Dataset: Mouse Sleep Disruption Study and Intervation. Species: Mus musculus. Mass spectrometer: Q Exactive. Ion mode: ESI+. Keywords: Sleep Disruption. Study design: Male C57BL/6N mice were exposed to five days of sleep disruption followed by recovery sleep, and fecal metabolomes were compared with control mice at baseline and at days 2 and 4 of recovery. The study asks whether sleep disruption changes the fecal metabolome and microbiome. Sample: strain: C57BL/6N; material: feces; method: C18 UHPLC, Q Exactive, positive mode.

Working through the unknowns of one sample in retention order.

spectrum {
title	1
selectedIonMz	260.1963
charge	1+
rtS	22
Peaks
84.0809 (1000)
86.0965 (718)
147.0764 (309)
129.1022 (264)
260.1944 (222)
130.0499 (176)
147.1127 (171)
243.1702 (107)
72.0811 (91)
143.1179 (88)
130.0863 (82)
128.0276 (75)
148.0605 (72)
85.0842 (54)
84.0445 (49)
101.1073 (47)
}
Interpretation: [M+H]+ of C12H25N3O3; probably H-Lys-Leu-OH, CC(C)CC(NC(=O)C(N)CCCCN)C(=O)O or a near isomer. Estimated probability 0.74.
Chance of each structure for C12H25N3O3 [M+H]+: Lysyl-Isoleucine, CCC(C)C(NC(=O)C(N)CCCCN)C(=O)O, p=0.09 | isoleucyl-lysine, CCC(C)C(N)C(=O)NC(CCCCN)C(=O)O, p=0.05 | H-Lys-Leu-OH, CC(C)CC(NC(=O)C(N)CCCCN)C(=O)O, p=0.05 | 6-amino-2-(2-aminohexanoylamino)hexanoic acid, CCCCC(N)C(=O)NC(CCCCN)C(=O)O, p=0.03 | not listed, p=0.78
Peak assignments: m/z 72.0811 C4H10N+ | m/z 84.0445 C4H6NO+ | m/z 84.0809 C5H10N+ | m/z 86.0965 C5H12N+ | m/z 101.1073 C5H13N2+ | m/z 130.0499 C5H8NO3+ | m/z 130.0863 C6H12NO2+ | m/z 143.1179 C7H15N2O+ | m/z 147.0764 C5H11N2O3+ | m/z 147.1127 C6H15N2O2+ | m/z 243.1702 C12H23N2O3+ loss of NH3 | m/z 260.1944 C12H26N3O3+ precursor

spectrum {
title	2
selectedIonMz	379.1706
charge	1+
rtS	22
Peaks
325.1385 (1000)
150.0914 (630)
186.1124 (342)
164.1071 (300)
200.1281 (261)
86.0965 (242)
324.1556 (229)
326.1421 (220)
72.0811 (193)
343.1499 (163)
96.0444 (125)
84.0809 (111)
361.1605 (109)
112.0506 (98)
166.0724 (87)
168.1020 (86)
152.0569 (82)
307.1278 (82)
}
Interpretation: Ion C15H27N2O9+, likely [M+H]+ of C15H26N2O9; structure open. Estimated probability 0.81.
Chance of each structure for C15H26N2O9 [M+H]+: CC(C)C(NCC1(O)OCC(O)C1O)C(=O)NC(CCC(=O)O)C(=O)O (in silico), p=0.17 | not listed, p=0.83
Peak assignments: m/z 72.0811 C4H10N+ | m/z 84.0809 C5H10N+ | m/z 86.0965 C5H12N+ | m/z 96.0444 C5H6NO+ | m/z 150.0914 C9H12NO+ | m/z 164.1071 C10H14NO+ | m/z 168.1020 C9H14NO2+ | m/z 186.1124 C9H16NO3+ | m/z 200.1281 C10H18NO3+ | m/z 307.1278 C15H19N2O5+ loss of H8O4 | m/z 325.1385 C15H21N2O6+ loss of 3 H2O | m/z 343.1499 C15H23N2O7+ loss of 2 H2O | m/z 361.1605 C15H25N2O8+ loss of H2O

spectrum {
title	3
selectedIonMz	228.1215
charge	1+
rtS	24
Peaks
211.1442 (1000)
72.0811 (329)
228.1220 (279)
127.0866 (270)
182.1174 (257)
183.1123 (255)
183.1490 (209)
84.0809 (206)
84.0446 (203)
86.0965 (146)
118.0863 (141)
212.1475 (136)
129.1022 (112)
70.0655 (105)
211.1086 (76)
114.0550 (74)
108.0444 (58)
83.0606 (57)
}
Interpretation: Tentative composition C11H18NO4+.

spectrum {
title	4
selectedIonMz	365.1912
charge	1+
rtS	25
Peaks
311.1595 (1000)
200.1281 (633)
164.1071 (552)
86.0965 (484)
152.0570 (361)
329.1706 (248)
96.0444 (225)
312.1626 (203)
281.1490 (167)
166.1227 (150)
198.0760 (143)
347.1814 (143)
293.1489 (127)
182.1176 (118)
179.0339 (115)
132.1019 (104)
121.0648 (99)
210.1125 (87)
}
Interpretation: Ion C15H29N2O8+, likely [M+H]+ of C15H28N2O8; structure open. Estimated probability 0.72.
Peak assignments: m/z 86.0965 C5H12N+ | m/z 96.0444 C5H6NO+ | m/z 121.0648 C8H9O+ | m/z 132.1019 C6H14NO2+ | m/z 164.1071 C10H14NO+ | m/z 166.1227 C10H16NO+ | m/z 179.0339 C9H7O4+ | m/z 182.1176 C10H16NO2+ | m/z 198.0760 C9H12NO4+ | m/z 200.1281 C10H18NO3+ | m/z 281.1490 C14H21N2O4+ loss of CH8O4 | m/z 293.1489 C15H21N2O4+ loss of H8O4 | m/z 311.1595 C15H23N2O5+ loss of 3 H2O | m/z 329.1706 C15H25N2O6+ loss of 2 H2O | m/z 347.1814 C15H27N2O7+ loss of H2O

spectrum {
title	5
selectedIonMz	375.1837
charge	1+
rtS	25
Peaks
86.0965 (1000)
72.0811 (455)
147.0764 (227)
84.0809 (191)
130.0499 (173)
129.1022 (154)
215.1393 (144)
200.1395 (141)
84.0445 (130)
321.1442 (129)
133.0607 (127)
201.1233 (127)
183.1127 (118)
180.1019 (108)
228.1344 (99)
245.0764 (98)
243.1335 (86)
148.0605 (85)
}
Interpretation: [M+H]+ of C15H26N4O7; a weak lead is Ile-Asp-Gln, CCC(C)C(N)C(=O)NC(CC(=O)O)C(=O)NC(CCC(N)=O)C(=O)O or something close to it. Estimated probability 0.51.
Peak assignments: m/z 72.0811 C4H10N+ | m/z 84.0445 C4H6NO+ | m/z 84.0809 C5H10N+ | m/z 86.0965 C5H12N+ | m/z 130.0499 C5H8NO3+ | m/z 133.0607 C4H9N2O3+ | m/z 147.0764 C5H11N2O3+ | m/z 148.0605 C5H10NO4+ | m/z 180.1019 C10H14NO2+ | m/z 183.1127 C9H15N2O2+ | m/z 200.1395 C9H18N3O2+ | m/z 201.1233 C9H17N2O3+ | m/z 215.1393 C10H19N2O3+ | m/z 228.1344 C10H18N3O3+ | m/z 243.1335 C11H19N2O4+ | m/z 245.0764 C9H13N2O6+

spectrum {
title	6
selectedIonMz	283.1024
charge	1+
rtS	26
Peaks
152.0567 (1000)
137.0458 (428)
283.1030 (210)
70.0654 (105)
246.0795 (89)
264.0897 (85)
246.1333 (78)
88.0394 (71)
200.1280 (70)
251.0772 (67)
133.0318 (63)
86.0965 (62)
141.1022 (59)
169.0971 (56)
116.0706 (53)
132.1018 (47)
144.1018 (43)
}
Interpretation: Neutral losses: C6H10O4 to 137.0458. Fragments with one fitting formula: 116.0706 C5H10NO2+, 88.0394 C3H6NO2+, 86.0965 C5H12N+, 70.0654 C4H8N+. Candidate ion formulas, none certain: C11H15N4O5+ (score 0.11, explains 71%). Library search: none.

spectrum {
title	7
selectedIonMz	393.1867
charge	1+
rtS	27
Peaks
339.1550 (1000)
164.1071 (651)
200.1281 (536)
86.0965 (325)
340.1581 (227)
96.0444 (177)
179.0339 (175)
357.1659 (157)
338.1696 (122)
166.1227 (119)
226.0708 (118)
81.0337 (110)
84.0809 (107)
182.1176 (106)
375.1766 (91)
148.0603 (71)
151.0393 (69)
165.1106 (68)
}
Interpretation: Ion C16H29N2O9+, likely [M+H]+ of C16H28N2O9; structure open. Estimated probability 0.75.
Peak assignments: m/z 81.0337 C5H5O+ | m/z 84.0809 C5H10N+ | m/z 86.0965 C5H12N+ | m/z 96.0444 C5H6NO+ | m/z 148.0603 C5H10NO4+ | m/z 151.0393 C8H7O3+ | m/z 164.1071 C10H14NO+ | m/z 166.1227 C10H16NO+ | m/z 179.0339 C9H7O4+ | m/z 182.1176 C10H16NO2+ | m/z 200.1281 C10H18NO3+ | m/z 339.1550 C16H23N2O6+ loss of 3 H2O | m/z 357.1659 C16H25N2O7+ loss of 2 H2O | m/z 375.1766 C16H27N2O8+ loss of H2O

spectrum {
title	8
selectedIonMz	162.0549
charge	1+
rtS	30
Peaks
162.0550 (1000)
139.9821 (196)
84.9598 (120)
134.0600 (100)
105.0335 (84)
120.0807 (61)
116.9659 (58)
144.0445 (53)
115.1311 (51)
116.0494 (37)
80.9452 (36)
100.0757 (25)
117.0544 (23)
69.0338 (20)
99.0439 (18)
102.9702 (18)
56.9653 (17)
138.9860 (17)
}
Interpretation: Ion C9H8NO2+, likely [M+H]+ of C9H7NO2; structure open.

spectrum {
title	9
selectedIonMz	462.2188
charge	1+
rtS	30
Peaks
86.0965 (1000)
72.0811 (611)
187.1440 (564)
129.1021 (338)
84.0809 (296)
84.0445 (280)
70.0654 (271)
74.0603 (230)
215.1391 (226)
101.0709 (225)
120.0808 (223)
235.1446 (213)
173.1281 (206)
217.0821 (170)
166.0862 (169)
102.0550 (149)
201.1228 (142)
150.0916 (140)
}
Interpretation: Tentative composition C18H32N5O9+. Estimated probability 0.72.
Peak assignments: m/z 70.0654 C4H8N+ | m/z 72.0811 C4H10N+ | m/z 74.0603 C3H8NO+ | m/z 84.0445 C4H6NO+ | m/z 84.0809 C5H10N+ | m/z 86.0965 C5H12N+ | m/z 101.0709 C4H9N2O+ | m/z 102.0550 C4H8NO2+ | m/z 150.0916 C9H12NO+ | m/z 166.0862 C9H12NO2+ | m/z 173.1281 C8H17N2O2+ | m/z 187.1440 C9H19N2O2+ | m/z 201.1228 C9H17N2O3+ | m/z 215.1391 C10H19N2O3+ | m/z 217.0821 C8H13N2O5+ | m/z 235.1446 C13H19N2O2+

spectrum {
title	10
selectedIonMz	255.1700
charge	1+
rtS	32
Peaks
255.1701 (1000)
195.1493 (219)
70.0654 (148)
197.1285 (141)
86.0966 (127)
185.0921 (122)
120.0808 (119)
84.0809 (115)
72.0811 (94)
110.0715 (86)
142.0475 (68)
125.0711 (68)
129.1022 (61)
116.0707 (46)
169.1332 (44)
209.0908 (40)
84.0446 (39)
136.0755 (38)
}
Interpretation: Tentative composition C13H23N2O3+. Another ion of the same compound would help confirm this. Estimated probability 0.69.
Peak assignments: m/z 70.0654 C4H8N+ | m/z 72.0811 C4H10N+ | m/z 84.0446 C4H6NO+ | m/z 84.0809 C5H10N+ | m/z 86.0966 C5H12N+ | m/z 116.0707 C5H10NO2+ | m/z 125.0711 C6H9N2O+ | m/z 136.0755 C8H10NO+ | m/z 169.1332 C9H17N2O+ loss of C4H6O2 | m/z 185.0921 C8H13N2O3+ loss of C5H10 | m/z 195.1493 C11H19N2O+ loss of C2H4O2 | m/z 197.1285 C10H17N2O2+ loss of C3H6O | m/z 255.1701 C13H23N2O3+ precursor

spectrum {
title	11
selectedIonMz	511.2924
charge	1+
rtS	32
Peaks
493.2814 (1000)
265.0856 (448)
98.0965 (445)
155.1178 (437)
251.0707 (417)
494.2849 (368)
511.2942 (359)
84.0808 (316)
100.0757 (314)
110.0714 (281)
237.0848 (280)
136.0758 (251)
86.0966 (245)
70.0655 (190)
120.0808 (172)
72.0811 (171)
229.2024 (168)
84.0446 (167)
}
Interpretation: Ion C28H39N4O5+, likely [M+H]+ of C28H38N4O5; structure open. Estimated probability 0.76.
Peak assignments: m/z 70.0655 C4H8N+ | m/z 72.0811 C4H10N+ | m/z 84.0446 C4H6NO+ | m/z 84.0808 C5H10N+ | m/z 86.0966 C5H12N+ | m/z 98.0965 C6H12N+ | m/z 100.0757 C5H10NO+ | m/z 110.0714 C5H8N3+ | m/z 136.0758 C8H10NO+ | m/z 155.1178 C8H15N2O+ | m/z 229.2024 C11H25N4O+ | m/z 251.0707 C16H11O3+ | m/z 265.0856 C17H13O3+ | m/z 493.2814 C28H37N4O4+ loss of H2O | m/z 511.2942 C28H39N4O5+ precursor

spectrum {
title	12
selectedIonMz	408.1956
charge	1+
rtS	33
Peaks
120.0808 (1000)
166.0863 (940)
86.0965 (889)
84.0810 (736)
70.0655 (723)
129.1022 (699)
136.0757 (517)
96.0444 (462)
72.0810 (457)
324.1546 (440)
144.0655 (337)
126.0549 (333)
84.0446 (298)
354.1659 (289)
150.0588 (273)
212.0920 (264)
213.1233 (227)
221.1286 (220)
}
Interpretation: Tentative composition C16H30N3O9+. A better scan would help confirm this. Estimated probability 0.63.
Peak assignments: m/z 70.0655 C4H8N+ | m/z 72.0810 C4H10N+ | m/z 84.0446 C4H6NO+ | m/z 84.0810 C5H10N+ | m/z 86.0965 C5H12N+ | m/z 96.0444 C5H6NO+ | m/z 126.0549 C6H8NO2+ | m/z 136.0757 C8H10NO+ | m/z 144.0655 C6H10NO3+ | m/z 166.0863 C9H12NO2+ | m/z 212.0920 C10H14NO4+ | m/z 213.1233 C10H17N2O3+ | m/z 221.1286 C12H17N2O2+ | m/z 324.1546 C15H22N3O5+ loss of CH8O4 | m/z 354.1659 C16H24N3O6+ loss of 3 H2O

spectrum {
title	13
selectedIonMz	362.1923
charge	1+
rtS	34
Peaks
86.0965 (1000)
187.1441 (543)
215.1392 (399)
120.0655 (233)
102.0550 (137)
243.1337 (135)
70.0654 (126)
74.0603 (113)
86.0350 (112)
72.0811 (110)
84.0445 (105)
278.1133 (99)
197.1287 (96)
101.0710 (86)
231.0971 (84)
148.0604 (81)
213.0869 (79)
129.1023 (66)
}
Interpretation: [M+H]+ of C15H27N3O7; a weak lead is Leu-Thr-Glu, CC(C)CC(N)C(=O)NC(C(=O)NC(CCC(=O)O)C(=O)O)C(C)O or something close to it. Estimated probability 0.51.
Chance of each structure for C15H27N3O7 [M+H]+: Leu-Glu-Thr, CC(C)CC(N)C(=O)NC(CCC(=O)O)C(=O)NC(C(=O)O)C(C)O, p=0.09 | Ile-Glu-Thr, CCC(C)C(N)C(=O)NC(CCC(=O)O)C(=O)NC(C(=O)O)C(C)O, p=0.05 | Leu-Thr-Glu, CC(C)CC(N)C(=O)NC(C(=O)NC(CCC(=O)O)C(=O)O)C(C)O, p=0.04 | not listed, p=0.82
Peak assignments: m/z 70.0654 C4H8N+ | m/z 72.0811 C4H10N+ | m/z 74.0603 C3H8NO+ | m/z 84.0445 C4H6NO+ | m/z 86.0965 C5H12N+ | m/z 101.0710 C4H9N2O+ | m/z 102.0550 C4H8NO2+ | m/z 148.0604 C5H10NO4+ | m/z 187.1441 C9H19N2O2+ | m/z 197.1287 C10H17N2O2+ | m/z 213.0869 C9H13N2O4+ | m/z 215.1392 C10H19N2O3+ | m/z 231.0971 C9H15N2O5+ | m/z 243.1337 C11H19N2O4+ | m/z 278.1133 C13H16N3O4+ loss of C2H12O3

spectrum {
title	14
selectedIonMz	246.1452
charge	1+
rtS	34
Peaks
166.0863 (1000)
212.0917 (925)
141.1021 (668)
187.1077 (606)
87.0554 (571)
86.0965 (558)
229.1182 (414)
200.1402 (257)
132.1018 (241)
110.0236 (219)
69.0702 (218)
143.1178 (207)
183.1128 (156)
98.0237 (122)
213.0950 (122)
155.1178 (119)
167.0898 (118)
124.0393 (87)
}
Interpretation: [M+H]+ of C10H19N3O4; a weak lead is Asn-Leu, CC(C)CC(NC(=O)C(N)CC(N)=O)C(=O)O or something close to it. Estimated probability 0.52.
Chance of each structure for C10H19N3O4 [M+H]+: Asn-Leu, CC(C)CC(NC(=O)C(N)CC(N)=O)C(=O)O, p=0.40 | Asparaginyl-Isoleucine, CCC(C)C(NC(=O)C(N)CC(N)=O)C(=O)O, p=0.05 | not listed, p=0.55
Peak assignments: m/z 69.0702 C5H9+ | m/z 86.0965 C5H12N+ | m/z 87.0554 C3H7N2O+ | m/z 98.0237 C4H4NO2+ | m/z 110.0236 C5H4NO2+ | m/z 124.0393 C6H6NO2+ | m/z 132.1018 C6H14NO2+ | m/z 141.1021 C7H13N2O+ | m/z 143.1178 C7H15N2O+ | m/z 155.1178 C8H15N2O+ loss of C2H5NO3 | m/z 166.0863 C9H12NO2+ loss of CH8N2O2 | m/z 183.1128 C9H15N2O2+ loss of CH5NO2 | m/z 187.1077 C8H15N2O3+ loss of C2H5NO | m/z 200.1402 C9H18N3O2+ loss of CH2O2 | m/z 229.1182 C10H17N2O4+ loss of NH3

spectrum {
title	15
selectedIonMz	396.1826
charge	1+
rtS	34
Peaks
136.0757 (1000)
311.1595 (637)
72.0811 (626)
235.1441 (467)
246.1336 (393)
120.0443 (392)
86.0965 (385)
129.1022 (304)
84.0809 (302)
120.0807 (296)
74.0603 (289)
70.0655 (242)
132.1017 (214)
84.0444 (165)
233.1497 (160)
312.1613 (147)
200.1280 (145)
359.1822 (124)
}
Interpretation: Tentative composition C16H30NO10+. A better scan would help confirm this. Estimated probability 0.66.
Peak assignments: m/z 70.0655 C4H8N+ | m/z 72.0811 C4H10N+ | m/z 74.0603 C3H8NO+ | m/z 84.0444 C4H6NO+ | m/z 84.0809 C5H10N+ | m/z 86.0965 C5H12N+ | m/z 120.0443 C7H6NO+ | m/z 132.1017 C6H14NO2+ | m/z 136.0757 C8H10NO+ | m/z 200.1280 C10H18NO3+ | m/z 246.1336 C11H20NO5+
